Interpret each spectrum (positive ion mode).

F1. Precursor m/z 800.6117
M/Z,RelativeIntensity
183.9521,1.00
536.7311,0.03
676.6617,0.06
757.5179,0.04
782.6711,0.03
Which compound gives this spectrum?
Tentative composition C45H87NO8P+. This scan alone may not settle the call. Much of the strong signal is not assigned to this ion. Retention 3381 s.

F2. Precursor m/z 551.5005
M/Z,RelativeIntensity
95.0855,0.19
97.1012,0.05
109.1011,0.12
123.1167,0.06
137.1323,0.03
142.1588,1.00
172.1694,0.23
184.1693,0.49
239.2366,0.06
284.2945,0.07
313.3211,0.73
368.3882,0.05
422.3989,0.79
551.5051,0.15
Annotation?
Tentative composition C35H67O4+. This scan alone may not settle the call. Much of the strong signal is not assigned to this ion. Retention 3384 s.

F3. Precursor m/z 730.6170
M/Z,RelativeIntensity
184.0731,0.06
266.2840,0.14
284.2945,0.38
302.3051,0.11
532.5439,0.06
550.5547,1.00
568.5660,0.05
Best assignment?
Precursor loses C6H12O6 to 550.5547. Main product ions: 550.5547 C36H72NO2+, 284.2945 C18H38NO+, 266.2840 C18H36N+. Probably HexCer 36:0;O2, C42H83NO8, as [M+H]+. (p = 0.79). Retention 3387 s.

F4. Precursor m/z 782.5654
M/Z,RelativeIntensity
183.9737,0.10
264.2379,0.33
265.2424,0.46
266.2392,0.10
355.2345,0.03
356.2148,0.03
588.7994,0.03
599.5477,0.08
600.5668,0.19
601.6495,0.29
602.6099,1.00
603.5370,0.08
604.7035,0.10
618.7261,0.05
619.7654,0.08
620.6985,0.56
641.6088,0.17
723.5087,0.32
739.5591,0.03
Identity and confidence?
Tentative composition C44H81NO8P+. This scan alone may not settle the call. Much of the strong signal is not assigned to this ion. Retention 3393 s.

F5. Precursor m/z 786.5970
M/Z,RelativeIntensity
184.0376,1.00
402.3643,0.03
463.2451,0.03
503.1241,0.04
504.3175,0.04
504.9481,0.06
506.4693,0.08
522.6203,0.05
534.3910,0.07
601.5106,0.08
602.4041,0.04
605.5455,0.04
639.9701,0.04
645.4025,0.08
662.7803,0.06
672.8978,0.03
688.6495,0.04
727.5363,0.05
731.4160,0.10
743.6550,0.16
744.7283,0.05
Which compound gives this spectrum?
Fragment formulas: 506.4693 C29H65NO3P+, 184.0376 C4H11NO5P+. Tentative composition C44H85NO8P+. Likely class: Glycerophospholipids. (p = 0.72). Retention 3394 s.

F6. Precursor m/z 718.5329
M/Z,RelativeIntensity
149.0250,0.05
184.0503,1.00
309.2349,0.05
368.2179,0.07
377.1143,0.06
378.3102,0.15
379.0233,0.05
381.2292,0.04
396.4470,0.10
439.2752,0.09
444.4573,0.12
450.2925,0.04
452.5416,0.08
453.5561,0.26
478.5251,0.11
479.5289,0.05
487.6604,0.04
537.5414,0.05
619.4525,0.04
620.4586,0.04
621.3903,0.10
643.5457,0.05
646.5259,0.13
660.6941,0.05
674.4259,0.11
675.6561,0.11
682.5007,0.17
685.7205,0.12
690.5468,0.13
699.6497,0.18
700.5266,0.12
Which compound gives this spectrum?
Precursor loses H2O to 700.5266. Tentative composition C39H77NO8P+. This scan alone may not settle the call. Retention 3394 s.

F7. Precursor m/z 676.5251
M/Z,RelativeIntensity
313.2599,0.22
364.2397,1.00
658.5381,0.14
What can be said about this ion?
Probably PE O-32:1, C37H74NO7P, as [M+H]+. (p = 0.85). Retention 3398 s.

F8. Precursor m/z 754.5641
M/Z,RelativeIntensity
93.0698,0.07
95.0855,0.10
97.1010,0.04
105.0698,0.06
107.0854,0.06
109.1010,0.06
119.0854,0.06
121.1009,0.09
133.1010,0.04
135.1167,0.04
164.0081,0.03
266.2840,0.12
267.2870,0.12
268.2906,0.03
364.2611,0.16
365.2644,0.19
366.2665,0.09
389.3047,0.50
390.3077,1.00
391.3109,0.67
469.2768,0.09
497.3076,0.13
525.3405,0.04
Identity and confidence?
By mass alone: 121.1009 C9H13+, 95.0855 C7H11+, 93.0698 C7H9+. Retention 3398 s.

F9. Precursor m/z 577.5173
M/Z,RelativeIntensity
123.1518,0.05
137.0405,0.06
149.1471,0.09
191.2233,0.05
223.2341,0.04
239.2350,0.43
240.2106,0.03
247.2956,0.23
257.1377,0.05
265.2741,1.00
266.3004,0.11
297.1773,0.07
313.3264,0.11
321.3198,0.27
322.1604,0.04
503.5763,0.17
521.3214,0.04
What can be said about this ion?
Composition C37H69O4+; not identified further. This scan alone may not settle the call. Retention 3400 s.

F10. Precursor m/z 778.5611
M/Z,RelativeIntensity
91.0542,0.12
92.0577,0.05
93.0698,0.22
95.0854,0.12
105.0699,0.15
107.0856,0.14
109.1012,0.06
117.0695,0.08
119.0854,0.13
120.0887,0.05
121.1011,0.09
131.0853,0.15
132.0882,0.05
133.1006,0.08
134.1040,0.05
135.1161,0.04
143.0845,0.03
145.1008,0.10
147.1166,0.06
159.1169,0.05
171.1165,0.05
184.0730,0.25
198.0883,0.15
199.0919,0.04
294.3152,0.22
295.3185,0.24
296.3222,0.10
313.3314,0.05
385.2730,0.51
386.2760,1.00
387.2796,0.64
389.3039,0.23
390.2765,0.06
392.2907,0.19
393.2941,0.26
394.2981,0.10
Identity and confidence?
By mass alone: 131.0853 C10H11+, 105.0699 C8H9+, 93.0698 C7H9+. Retention 3412 s.

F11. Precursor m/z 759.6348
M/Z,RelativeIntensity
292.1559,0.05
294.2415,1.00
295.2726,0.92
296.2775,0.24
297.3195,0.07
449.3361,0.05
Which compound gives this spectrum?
Composition C43H88N2O6P+; not identified further. This scan alone may not settle the call. Retention 3416 s.

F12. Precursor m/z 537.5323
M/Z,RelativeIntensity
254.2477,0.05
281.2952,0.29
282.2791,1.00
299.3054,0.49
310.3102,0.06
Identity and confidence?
Peaks explained: 310.3102 C20H40NO+, 299.3054 C18H39N2O+, 282.2791 C18H36NO+, 281.2952 C18H37N2+, 254.2477 C16H32NO+. Tentatively N-[2-(hexadecanoylamino)ethyl]hexadecanamide, CCCCCCCCCCCCCCCC(=O)NCCNC(=O)CCCCCCCCCCCCCCC or a related isomer (C34H68N2O2, [M+H]+). Likely class: Fatty Acyls. (p = 0.57). Retention 3416 s.
Possible structures for C34H68N2O2 [M+H]+ (probability): N-[2-(hexadecanoylamino)ethyl]hexadecanamide, CCCCCCCCCCCCCCCC(=O)NCCNC(=O)CCCCCCCCCCCCCCC: 57%; CCCCCCCCCCCCCCCCCC(=O)NCCNC(=O)CCCCCCCCCCCCC (in silico): 4%; something else: 39%

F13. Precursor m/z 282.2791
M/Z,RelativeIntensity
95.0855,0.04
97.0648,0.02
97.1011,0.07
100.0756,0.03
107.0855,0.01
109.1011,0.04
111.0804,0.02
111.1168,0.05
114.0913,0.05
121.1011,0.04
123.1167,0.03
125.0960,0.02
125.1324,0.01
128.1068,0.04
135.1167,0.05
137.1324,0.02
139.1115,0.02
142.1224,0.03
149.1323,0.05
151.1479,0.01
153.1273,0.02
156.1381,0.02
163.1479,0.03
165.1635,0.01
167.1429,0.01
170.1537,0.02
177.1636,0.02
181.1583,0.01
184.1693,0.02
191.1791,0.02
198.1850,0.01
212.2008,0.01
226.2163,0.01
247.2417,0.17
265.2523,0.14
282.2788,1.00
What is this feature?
Precursor loses NH3 to 265.2523, H2O + NH3 to 247.2417. Main product ions: 265.2523 C18H33O+, 247.2417 C18H31+. Tentatively the lipid FA 18:1 amide (C18H35NO, [M+H]+). (p = 0.53). Retention 3423 s.

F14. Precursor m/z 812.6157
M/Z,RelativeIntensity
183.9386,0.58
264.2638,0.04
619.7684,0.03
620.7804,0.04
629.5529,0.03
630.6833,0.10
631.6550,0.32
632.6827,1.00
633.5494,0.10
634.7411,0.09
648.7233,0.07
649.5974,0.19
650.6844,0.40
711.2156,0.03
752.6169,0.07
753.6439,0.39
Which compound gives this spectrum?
Tentative composition C46H87NO8P+. This scan alone may not settle the call. Retention 3426 s.

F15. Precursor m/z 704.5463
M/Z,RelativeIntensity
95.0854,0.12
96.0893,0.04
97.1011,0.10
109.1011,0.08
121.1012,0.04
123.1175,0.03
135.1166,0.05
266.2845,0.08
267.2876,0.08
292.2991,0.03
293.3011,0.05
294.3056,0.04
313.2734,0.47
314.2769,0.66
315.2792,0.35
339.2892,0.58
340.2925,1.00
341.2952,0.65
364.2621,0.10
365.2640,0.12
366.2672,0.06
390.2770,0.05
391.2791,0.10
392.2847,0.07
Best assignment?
By mass alone: 109.1011 C8H13+, 97.1011 C7H13+, 95.0854 C7H11+. Retention 3428 s.

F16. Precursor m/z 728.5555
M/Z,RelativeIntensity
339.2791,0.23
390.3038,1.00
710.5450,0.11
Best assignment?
Precursor loses H2O to 710.5450. Tentatively the lipid PE 36:1 (C41H80NO8P, [M+H-H2O]+). This scan alone may not settle the call. (p = 0.67). Retention 3437 s.

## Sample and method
Species: Mus musculus
MS platform: LTQ Orbitrap Velos
Treatment: mock (PBS)
Extract: MPLEx chloroform/methanol, lipid phase
Time: 1 days
Method: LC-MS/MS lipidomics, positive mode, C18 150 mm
Strain: C57BL/6J
Material: brain cortex
Study: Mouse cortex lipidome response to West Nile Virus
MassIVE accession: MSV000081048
